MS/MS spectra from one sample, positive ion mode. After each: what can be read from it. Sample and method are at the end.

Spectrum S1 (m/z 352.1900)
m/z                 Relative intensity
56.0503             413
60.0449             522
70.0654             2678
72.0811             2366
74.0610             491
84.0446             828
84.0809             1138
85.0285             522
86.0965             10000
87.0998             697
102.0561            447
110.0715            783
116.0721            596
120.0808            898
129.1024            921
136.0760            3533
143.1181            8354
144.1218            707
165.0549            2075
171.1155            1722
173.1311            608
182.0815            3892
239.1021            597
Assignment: Tentatively Gly-Ile-Tyr, CCC(C)C(NC(=O)CN)C(=O)NC(Cc1ccc(O)cc1)C(=O)O or a related isomer (C17H25N3O5, [M+H]+). Eluted at 1.9 min.
Peaks: 239.1021 C11H15N2O4+; 182.0815 C9H12NO3+; 165.0549 C9H9O3+; 143.1181 C7H15N2O+; 136.0760 C8H10NO+; 129.1024 C6H13N2O+; 120.0808 C8H10N+; 110.0715 C5H8N3+; 102.0561 C4H8NO2+; 86.0965 C5H12N+; 85.0285 C4H5O2+; 84.0809 C5H10N+; 84.0446 C4H6NO+; 74.0610 C3H8NO+; 72.0811 C4H10N+; 70.0654 C4H8N+; 60.0449 C2H6NO+; 56.0503 C3H6N+
Chance of each structure for C17H25N3O5 [M+H]+: Gly-Leu-Tyr, CC(C)CC(NC(=O)CN)C(=O)NC(Cc1ccc(O)cc1)C(=O)O 0.07; Gly-Ile-Tyr, CCC(C)C(NC(=O)CN)C(=O)NC(Cc1ccc(O)cc1)C(=O)O 0.06; Ile-Gly-Tyr, CCC(C)C(N)C(=O)NCC(=O)NC(Cc1ccc(O)cc1)C(=O)O 0.06; Leu-Gly-Tyr, CC(C)CC(N)C(=O)NCC(=O)NC(Cc1ccc(O)cc1)C(=O)O 0.05; none of these 0.76

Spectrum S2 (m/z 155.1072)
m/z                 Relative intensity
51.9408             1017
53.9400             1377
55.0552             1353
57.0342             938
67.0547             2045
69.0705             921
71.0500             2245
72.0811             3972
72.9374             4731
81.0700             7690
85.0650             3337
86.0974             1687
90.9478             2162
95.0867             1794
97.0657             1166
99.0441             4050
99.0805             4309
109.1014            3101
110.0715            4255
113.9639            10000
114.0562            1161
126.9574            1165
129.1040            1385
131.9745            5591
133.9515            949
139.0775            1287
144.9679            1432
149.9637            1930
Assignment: Mass differences fit CH2O2 to 109.1014, C4H8 to 99.0441, C2H4O2 to 95.0867. Low-mass fragments fit 109.1014 C8H13+, 97.0657 C6H9O+, 95.0867 C7H11+, 86.0974 C5H12N+, 81.0700 C6H9+, 71.0500 C4H7O+, 69.0705 C5H9+, 67.0547 C5H7+, 57.0342 C3H5O+, 55.0552 C4H7+. Possible markers: 86.0974 (leucine or isoleucine immonium). No confident formula. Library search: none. Eluted at 1.9 min.

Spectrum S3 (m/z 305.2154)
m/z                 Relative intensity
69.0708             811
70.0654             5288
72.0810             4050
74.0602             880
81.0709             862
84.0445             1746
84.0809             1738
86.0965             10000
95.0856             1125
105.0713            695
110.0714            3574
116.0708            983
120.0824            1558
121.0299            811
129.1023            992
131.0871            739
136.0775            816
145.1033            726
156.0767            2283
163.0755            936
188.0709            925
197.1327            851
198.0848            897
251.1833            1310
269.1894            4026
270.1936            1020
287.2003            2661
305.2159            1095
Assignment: Mass differences fit 3 H2O to 251.1833. Low-mass fragments fit 95.0856 C7H11+, 86.0965 C5H12N+, 84.0809 C5H10N+, 84.0445 C4H6NO+, 81.0709 C6H9+, 74.0602 C3H8NO+, 72.0810 C4H10N+, 70.0654 C4H8N+, 69.0708 C5H9+. Possible markers: 86.0965 (leucine or isoleucine immonium), 84.0809 (lysine or pipecolate immonium), 84.0445 (glutamate or glutamine fragment). No confident formula. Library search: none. Eluted at 1.9 min.

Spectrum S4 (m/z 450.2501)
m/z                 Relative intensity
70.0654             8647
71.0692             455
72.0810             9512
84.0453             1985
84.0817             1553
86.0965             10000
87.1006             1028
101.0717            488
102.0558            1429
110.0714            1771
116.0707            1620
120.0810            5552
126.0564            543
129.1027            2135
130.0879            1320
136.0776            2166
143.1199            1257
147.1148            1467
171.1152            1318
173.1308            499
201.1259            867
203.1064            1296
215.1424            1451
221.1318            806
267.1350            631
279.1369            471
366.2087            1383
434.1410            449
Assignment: Low-mass fragments fit 120.0810 C8H10N+, 116.0707 C5H10NO2+, 102.0558 C4H8NO2+, 86.0965 C5H12N+, 84.0817 C5H10N+, 84.0453 C4H6NO+, 72.0810 C4H10N+, 70.0654 C4H8N+. Possible markers: 120.0810 (phenylalanine immonium), 86.0965 (leucine or isoleucine immonium), 84.0817 (lysine or pipecolate immonium). No confident formula. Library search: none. Eluted at 2.0 min.

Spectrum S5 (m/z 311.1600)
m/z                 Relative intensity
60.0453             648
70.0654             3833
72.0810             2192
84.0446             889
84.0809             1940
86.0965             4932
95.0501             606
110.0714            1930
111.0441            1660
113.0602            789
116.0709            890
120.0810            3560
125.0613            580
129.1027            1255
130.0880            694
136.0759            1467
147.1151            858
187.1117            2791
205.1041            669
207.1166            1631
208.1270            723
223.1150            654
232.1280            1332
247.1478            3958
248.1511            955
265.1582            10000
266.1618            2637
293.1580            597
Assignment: Tentative composition C15H23N2O5+. The call may need more than this one scan. Eluted at 2.0 min.
Peaks: 187.1117 C13H15O+; 136.0759 C8H10NO+; 129.1027 C6H13N2O+; 120.0810 C8H10N+; 116.0709 C5H10NO2+; 113.0602 C6H9O2+; 111.0441 C6H7O2+; 95.0501 C6H7O+; 86.0965 C5H12N+; 84.0809 C5H10N+; 84.0446 C4H6NO+; 72.0810 C4H10N+; 70.0654 C4H8N+; 60.0453 C2H6NO+

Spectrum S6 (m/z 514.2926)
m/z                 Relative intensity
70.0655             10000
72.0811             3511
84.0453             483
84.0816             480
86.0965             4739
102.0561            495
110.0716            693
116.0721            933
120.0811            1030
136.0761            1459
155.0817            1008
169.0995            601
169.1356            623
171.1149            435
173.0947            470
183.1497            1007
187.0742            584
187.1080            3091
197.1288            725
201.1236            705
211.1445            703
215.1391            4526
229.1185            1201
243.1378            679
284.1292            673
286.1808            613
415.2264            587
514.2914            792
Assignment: Low-mass fragments fit 120.0811 C8H10N+, 86.0965 C5H12N+, 72.0811 C4H10N+, 70.0655 C4H8N+. Possible markers: 86.0965 (leucine or isoleucine immonium), 70.0655 (proline immonium). Formula candidates: C25H44N3O6S+, score 0.08. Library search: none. Eluted at 2.1 min.

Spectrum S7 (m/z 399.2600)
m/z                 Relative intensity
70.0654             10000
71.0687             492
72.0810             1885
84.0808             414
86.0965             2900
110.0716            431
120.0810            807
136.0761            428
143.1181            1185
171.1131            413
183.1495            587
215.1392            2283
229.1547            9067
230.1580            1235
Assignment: Tentatively CCC(C)C(NC(=O)C1CCCN1C(=O)C(NC(=O)C(C)N)C(C)C)C(=O)O or a related isomer (C19H34N4O5, [M+H]+). Eluted at 2.1 min.
Peaks: 229.1547 C11H21N2O3+; 215.1392 C10H19N2O3+; 183.1495 C10H19N2O+; 171.1131 C8H15N2O2+; 143.1181 C7H15N2O+; 136.0761 C8H10NO+; 120.0810 C8H10N+; 110.0716 C5H8N3+; 86.0965 C5H12N+; 84.0808 C5H10N+; 72.0810 C4H10N+; 70.0654 C4H8N+
Chance of each structure for C19H34N4O5 [M+H]+: CCC(C)C(NC(=O)C1CCCN1C(=O)C(NC(=O)C(C)N)C(C)C)C(=O)O 0.12; CCC(C)C(NC(=O)C1CCCN1C(=O)C(C)NC(=O)C(N)C(C)C)C(=O)O (in silico) 0.04; none of these 0.84

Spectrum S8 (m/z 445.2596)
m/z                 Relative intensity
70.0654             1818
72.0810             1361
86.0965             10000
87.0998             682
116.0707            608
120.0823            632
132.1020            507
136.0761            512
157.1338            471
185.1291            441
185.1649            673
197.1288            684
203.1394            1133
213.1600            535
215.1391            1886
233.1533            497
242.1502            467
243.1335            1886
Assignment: Low-mass fragments fit 116.0707 C5H10NO2+, 86.0965 C5H12N+, 72.0810 C4H10N+, 70.0654 C4H8N+. Possible markers: 86.0965 (leucine or isoleucine immonium), 70.0654 (proline immonium). No confident formula. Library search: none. Eluted at 2.1 min.

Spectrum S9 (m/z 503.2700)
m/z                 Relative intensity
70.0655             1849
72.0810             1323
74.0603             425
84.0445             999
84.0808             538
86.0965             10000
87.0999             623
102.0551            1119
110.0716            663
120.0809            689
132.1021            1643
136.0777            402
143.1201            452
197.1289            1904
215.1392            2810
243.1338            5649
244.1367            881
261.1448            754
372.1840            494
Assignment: Tentatively CC(C)CC(N)C(=O)NC(CCC(=O)O)C(=O)NC(CCC(=O)O)C(=O)NC(CC(C)C)C(=O)O or a related isomer (C22H38N4O9, [M+H]+). Likely class: Polypeptides. Eluted at 2.2 min.
Peaks: 261.1448 C11H21N2O5+; 243.1338 C11H19N2O4+; 215.1392 C10H19N2O3+; 197.1289 C10H17N2O2+; 132.1021 C6H14NO2+; 120.0809 C8H10N+; 110.0716 C5H8N3+; 102.0551 C4H8NO2+; 86.0965 C5H12N+; 84.0808 C5H10N+; 84.0445 C4H6NO+; 74.0603 C3H8NO+; 72.0810 C4H10N+; 70.0655 C4H8N+
Chance of each structure for C22H38N4O9 [M+H]+: CC(C)CC(N)C(=O)NC(CCC(=O)O)C(=O)NC(CCC(=O)O)C(=O)NC(CC(C)C)C(=O)O 0.34; none of these 0.66

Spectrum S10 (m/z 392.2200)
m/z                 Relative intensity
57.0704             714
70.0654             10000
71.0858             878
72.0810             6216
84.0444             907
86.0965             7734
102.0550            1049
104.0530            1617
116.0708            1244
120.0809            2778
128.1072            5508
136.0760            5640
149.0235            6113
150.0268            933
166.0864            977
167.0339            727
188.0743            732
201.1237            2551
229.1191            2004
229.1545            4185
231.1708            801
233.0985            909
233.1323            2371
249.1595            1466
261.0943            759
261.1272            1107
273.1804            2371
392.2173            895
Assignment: Tentatively Tyr-Pro-Ile, CCC(C)C(NC(=O)C1CCCN1C(=O)C(N)Cc1ccc(O)cc1)C(=O)O or a related isomer (C20H29N3O5, [M+H]+). Eluted at 2.2 min.
Peaks: 392.2173 C20H30N3O5+ precursor; 273.1804 C13H25N2O4+; 261.1272 C19H17O+; 249.1595 C14H21N2O2+; 233.1323 C18H17+; 231.1708 C11H23N2O3+; 229.1545 C11H21N2O3+; 229.1191 C10H17N2O4+; 201.1237 C9H17N2O3+; 167.0339 C8H7O4+; 166.0864 C9H12NO2+; 149.0235 C8H5O3+; 136.0760 C8H10NO+; 128.1072 C7H14NO+; 120.0809 C8H10N+; 116.0708 C5H10NO2+; 102.0550 C4H8NO2+; 86.0965 C5H12N+; 84.0444 C4H6NO+; 72.0810 C4H10N+; 71.0858 C5H11+; 70.0654 C4H8N+; 57.0704 C4H9+

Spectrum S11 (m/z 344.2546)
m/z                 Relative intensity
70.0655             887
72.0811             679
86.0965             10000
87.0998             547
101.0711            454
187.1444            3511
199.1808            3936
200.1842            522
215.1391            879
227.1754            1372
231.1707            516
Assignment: Tentatively Leu-Ile-Val, CCC(C)C(NC(=O)C(N)CC(C)C)C(=O)NC(C(=O)O)C(C)C or a related isomer (C17H33N3O4, [M+H]+). Eluted at 2.2 min.
Peaks: 231.1707 C11H23N2O3+; 227.1754 C12H23N2O2+; 215.1391 C10H19N2O3+; 199.1808 C11H23N2O+; 187.1444 C9H19N2O2+; 101.0711 C4H9N2O+; 86.0965 C5H12N+; 72.0811 C4H10N+; 70.0655 C4H8N+
Chance of each structure for C17H33N3O4 [M+H]+: Leu-Leu-Val, CC(C)CC(N)C(=O)NC(CC(C)C)C(=O)NC(C(=O)O)C(C)C 0.05; Ile-Leu-Val, CCC(C)C(N)C(=O)NC(CC(C)C)C(=O)NC(C(=O)O)C(C)C 0.03; Leu-Ile-Val, CCC(C)C(NC(=O)C(N)CC(C)C)C(=O)NC(C(=O)O)C(C)C 0.03; none of these 0.89

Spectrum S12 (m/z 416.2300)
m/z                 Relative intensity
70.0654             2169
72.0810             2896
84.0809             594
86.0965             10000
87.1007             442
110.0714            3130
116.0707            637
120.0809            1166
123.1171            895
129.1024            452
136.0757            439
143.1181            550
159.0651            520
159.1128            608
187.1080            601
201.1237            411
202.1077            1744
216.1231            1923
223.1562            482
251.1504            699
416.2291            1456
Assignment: Low-mass fragments fit 123.1171 C9H15+, 120.0809 C8H10N+, 116.0707 C5H10NO2+, 86.0965 C5H12N+, 84.0809 C5H10N+, 72.0810 C4H10N+, 70.0654 C4H8N+. Possible markers: 86.0965 (leucine or isoleucine immonium), 70.0654 (proline immonium). No confident formula. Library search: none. Eluted at 2.2 min.

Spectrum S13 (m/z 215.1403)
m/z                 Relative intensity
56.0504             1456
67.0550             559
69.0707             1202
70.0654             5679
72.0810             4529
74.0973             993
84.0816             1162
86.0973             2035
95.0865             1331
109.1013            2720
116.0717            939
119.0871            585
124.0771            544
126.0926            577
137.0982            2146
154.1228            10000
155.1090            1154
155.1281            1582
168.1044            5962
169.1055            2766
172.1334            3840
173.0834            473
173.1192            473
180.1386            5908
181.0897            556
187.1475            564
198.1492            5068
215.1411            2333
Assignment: Tentative composition C10H19N2O3+. Possibly formed in the source. Eluted at 2.3 min.
Peaks: 215.1411 C10H19N2O3+ precursor; 172.1334 C9H18NO2+ loss of HNCO; 154.1228 C9H16NO+ loss of CH3NO2; 126.0926 C7H12NO+ loss of C3H7NO2; 116.0717 C5H10NO2+ loss of C5H9NO; 109.1013 C8H13+; 95.0865 C7H11+; 86.0973 C5H12N+; 84.0816 C5H10N+; 74.0973 C4H12N+; 72.0810 C4H10N+; 70.0654 C4H8N+; 69.0707 C5H9+; 67.0550 C5H7+; 56.0504 C3H6N+

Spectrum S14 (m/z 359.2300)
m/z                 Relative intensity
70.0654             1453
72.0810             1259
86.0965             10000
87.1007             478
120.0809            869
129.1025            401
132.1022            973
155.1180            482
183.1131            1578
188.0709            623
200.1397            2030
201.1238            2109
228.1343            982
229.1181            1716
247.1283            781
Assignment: Tentatively Leu-Asn-Ile, CCC(C)C(NC(=O)C(CC(N)=O)NC(=O)C(N)CC(C)C)C(=O)O or a related isomer (C16H30N4O5, [M+H]+). Eluted at 2.3 min.
Peaks: 247.1283 C10H19N2O5+; 229.1181 C10H17N2O4+; 228.1343 C10H18N3O3+; 201.1238 C9H17N2O3+; 200.1397 C9H18N3O2+; 188.0709 C11H10NO2+; 183.1131 C9H15N2O2+; 155.1180 C8H15N2O+; 132.1022 C6H14NO2+; 129.1025 C6H13N2O+; 120.0809 C8H10N+; 86.0965 C5H12N+; 72.0810 C4H10N+; 70.0654 C4H8N+
Chance of each structure for C16H30N4O5 [M+H]+: Leu-Asn-Ile, CCC(C)C(NC(=O)C(CC(N)=O)NC(=O)C(N)CC(C)C)C(=O)O 0.17; Ile-Asn-Ile, CCC(C)C(N)C(=O)NC(CC(N)=O)C(=O)NC(C(=O)O)C(C)CC 0.12; Ile-Asn-Leu, CCC(C)C(N)C(=O)NC(CC(N)=O)C(=O)NC(CC(C)C)C(=O)O 0.07; Leu-Asn-Leu, CC(C)CC(N)C(=O)NC(CC(N)=O)C(=O)NC(CC(C)C)C(=O)O 0.06; none of these 0.58

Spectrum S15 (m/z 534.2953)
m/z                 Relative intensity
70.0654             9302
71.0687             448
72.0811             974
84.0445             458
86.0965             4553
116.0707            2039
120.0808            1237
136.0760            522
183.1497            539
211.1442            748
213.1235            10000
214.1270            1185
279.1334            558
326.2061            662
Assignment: Low-mass fragments fit 120.0808 C8H10N+, 116.0707 C5H10NO2+, 86.0965 C5H12N+, 72.0811 C4H10N+, 70.0654 C4H8N+. Possible markers: 86.0965 (leucine or isoleucine immonium), 70.0654 (proline immonium). No confident formula. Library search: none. Eluted at 2.3 min.

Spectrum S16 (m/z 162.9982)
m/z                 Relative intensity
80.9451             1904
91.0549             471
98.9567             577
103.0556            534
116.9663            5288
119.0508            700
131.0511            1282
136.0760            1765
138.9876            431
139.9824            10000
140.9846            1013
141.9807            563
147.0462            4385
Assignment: Reads as inorganic or metal-containing ion. Eluted at 2.3 min.

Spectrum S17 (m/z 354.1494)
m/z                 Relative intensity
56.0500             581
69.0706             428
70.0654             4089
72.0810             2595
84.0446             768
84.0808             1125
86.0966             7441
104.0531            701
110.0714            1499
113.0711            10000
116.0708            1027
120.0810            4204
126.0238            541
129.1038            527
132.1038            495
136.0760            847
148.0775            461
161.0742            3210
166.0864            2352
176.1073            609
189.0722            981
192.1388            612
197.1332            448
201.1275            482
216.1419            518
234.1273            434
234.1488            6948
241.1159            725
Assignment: Likely Gly-Met-Phe, CSCCC(NC(=O)CN)C(=O)NC(Cc1ccccc1)C(=O)O or a close isomer (C16H23N3O4S, [M+H]+). Eluted at 2.3 min.
Peaks: 234.1488 C14H20NO2+; 234.1273 C9H20N3O2S+; 201.1275 C14H17O+; 197.1332 C15H17+; 192.1388 C12H18NO+; 189.0722 C12H13S+; 176.1073 C11H14NO+; 166.0864 C9H12NO2+; 161.0742 C6H13N2OS+; 136.0760 C8H10NO+; 120.0810 C8H10N+; 116.0708 C5H10NO2+; 113.0711 C5H9N2O+; 110.0714 C5H8N3+; 104.0531 C4H10NS+; 86.0966 C5H12N+; 84.0808 C5H10N+; 84.0446 C4H6NO+; 72.0810 C4H10N+; 70.0654 C4H8N+; 69.0706 C5H9+; 56.0500 C3H6N+
Chance of each structure for C16H23N3O4S [M+H]+: Gly-Met-Phe, CSCCC(NC(=O)CN)C(=O)NC(Cc1ccccc1)C(=O)O 0.74; none of these 0.26

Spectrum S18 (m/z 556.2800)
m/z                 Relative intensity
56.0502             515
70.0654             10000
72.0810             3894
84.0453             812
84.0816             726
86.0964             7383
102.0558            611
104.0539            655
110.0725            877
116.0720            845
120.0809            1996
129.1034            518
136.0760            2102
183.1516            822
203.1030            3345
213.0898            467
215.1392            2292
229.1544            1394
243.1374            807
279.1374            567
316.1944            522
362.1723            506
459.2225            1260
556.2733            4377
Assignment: Tentative composition C28H38N5O7+. A better scan would help confirm this. Eluted at 2.4 min.
Peaks: 556.2733 C28H38N5O7+ precursor; 459.2225 C23H31N4O6+ loss of C5H7NO; 279.1374 C19H19O2+; 243.1374 C16H19O2+; 229.1544 C11H21N2O3+; 215.1392 C10H19N2O3+; 203.1030 C8H15N2O4+; 136.0760 C8H10NO+; 129.1034 C6H13N2O+; 120.0809 C8H10N+; 102.0558 C4H8NO2+; 86.0964 C5H12N+; 84.0816 C5H10N+; 84.0453 C4H6NO+; 72.0810 C4H10N+; 70.0654 C4H8N+; 56.0502 C3H6N+

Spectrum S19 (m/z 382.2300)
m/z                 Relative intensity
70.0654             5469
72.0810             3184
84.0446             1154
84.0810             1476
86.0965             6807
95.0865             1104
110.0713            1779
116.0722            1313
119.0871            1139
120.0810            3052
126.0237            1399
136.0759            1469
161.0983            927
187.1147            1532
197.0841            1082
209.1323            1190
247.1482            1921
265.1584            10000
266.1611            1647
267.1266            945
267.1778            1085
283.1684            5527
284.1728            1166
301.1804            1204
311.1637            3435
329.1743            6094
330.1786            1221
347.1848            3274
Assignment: Tentative composition C19H32N3O5+. Another ion of the same compound would help confirm this. Eluted at 2.5 min.
Peaks: 209.1323 C16H17+; 136.0759 C8H10NO+; 120.0810 C8H10N+; 110.0713 C5H8N3+; 95.0865 C7H11+; 86.0965 C5H12N+; 84.0810 C5H10N+; 84.0446 C4H6NO+; 72.0810 C4H10N+; 70.0654 C4H8N+

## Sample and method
Sample origin: Mus musculus
Acquired on: Q Exactive
Preparation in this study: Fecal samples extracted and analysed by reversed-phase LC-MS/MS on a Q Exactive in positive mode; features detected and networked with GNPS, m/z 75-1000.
Material: feces
Health: obstructive sleep apnea model
Treatment: intermittent hypoxia and hypercapnia
Medium: high-fat diet
Method: RPLC positive mode Q Exactive
Genotype: Ldlr knockout
Time: age 13 weeks
Title: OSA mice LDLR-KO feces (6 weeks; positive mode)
